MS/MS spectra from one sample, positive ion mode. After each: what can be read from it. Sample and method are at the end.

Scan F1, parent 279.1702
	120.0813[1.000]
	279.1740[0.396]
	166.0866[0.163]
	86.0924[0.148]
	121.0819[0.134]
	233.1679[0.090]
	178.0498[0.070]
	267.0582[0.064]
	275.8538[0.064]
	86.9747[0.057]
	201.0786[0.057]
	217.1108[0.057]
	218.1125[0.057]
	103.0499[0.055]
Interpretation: Tentative composition C15H23N2O3+. Estimated probability 0.55. RT = 2.5 min

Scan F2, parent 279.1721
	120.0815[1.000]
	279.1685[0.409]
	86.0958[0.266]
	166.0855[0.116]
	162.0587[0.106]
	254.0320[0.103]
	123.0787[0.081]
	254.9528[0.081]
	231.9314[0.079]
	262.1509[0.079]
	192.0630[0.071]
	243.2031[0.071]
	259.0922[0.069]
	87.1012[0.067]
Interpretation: [M+H]+ of C15H22N2O3; a weak lead is H-Leu-Phe-OH, CC(C)CC(N)C(=O)NC(Cc1ccccc1)C(=O)O or something close to it. Estimated probability 0.58. RT = 2.5 min.
Chance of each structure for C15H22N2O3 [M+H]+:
H-Leu-Phe-OH, CC(C)CC(N)C(=O)NC(Cc1ccccc1)C(=O)O, p=0.13
none of these, p=0.87

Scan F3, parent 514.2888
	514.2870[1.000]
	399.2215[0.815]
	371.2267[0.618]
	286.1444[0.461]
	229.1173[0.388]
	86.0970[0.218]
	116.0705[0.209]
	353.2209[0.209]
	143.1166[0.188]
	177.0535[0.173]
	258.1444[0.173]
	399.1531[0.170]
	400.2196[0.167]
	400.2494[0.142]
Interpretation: Tentative composition C23H40N5O8+. Estimated probability 0.52. RT = 2.5 min.
Chance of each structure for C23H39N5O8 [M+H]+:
CCC(C)C(NC(=O)CNC(=O)C(CC(C)C)NC(=O)C(N)CC(=O)O)C(=O)N1CCCC1C(=O)O (in silico), p=0.11
none of these, p=0.89

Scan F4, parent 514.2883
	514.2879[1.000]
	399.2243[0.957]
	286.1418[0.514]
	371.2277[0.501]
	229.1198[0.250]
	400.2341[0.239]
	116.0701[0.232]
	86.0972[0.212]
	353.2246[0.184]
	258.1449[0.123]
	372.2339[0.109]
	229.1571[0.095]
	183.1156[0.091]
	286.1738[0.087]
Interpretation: Small ions: 116.0701 C5H10NO2+, 86.0972 C5H12N+. No formula scored well. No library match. RT = 2.6 min

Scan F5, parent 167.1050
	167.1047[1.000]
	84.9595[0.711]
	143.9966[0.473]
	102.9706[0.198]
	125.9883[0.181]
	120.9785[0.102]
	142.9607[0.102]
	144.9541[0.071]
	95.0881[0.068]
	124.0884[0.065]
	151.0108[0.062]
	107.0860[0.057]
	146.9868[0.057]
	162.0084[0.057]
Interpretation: Reads as inorganic or metal-containing ion. This scan alone may not settle the call. Estimated probability 0.78. RT = 2.5 min

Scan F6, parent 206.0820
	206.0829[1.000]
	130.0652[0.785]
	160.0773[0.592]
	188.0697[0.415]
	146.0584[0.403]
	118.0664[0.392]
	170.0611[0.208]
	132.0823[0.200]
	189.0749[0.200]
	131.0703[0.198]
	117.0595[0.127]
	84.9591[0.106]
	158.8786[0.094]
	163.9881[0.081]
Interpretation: Neutral losses: 2 H2O to 170.0611, CH2O2 to 160.0773, C2H2O3 to 132.0823. The ion is C11H12NO3+. This scan alone may not settle the call. RT = 2.5 min

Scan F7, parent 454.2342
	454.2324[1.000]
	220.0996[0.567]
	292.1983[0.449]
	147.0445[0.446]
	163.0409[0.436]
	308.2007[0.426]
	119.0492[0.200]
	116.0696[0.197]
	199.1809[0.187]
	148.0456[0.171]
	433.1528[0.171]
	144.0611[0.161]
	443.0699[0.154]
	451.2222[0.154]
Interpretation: Ion C25H32N3O5+, likely [M+H]+ of C25H31N3O5; structure open. RT = 2.6 min

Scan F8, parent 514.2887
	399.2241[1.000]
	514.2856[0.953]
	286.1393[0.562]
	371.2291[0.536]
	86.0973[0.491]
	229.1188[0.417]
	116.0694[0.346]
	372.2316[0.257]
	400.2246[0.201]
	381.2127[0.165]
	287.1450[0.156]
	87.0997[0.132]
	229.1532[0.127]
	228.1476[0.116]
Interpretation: Tentative composition C23H40N5O8+. Estimated probability 0.55. RT = 2.6 min

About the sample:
Species: Homo sapiens
Acquired on: impact
Study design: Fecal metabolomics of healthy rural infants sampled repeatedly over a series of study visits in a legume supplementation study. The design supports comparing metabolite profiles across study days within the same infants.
Clinical group: healthy
Method: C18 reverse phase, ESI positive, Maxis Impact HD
Material: feces
Extract: ethanol-water (9:1)
Time: day 18
Project: Malawi Legume Study
Tags: Stool, metabolomics
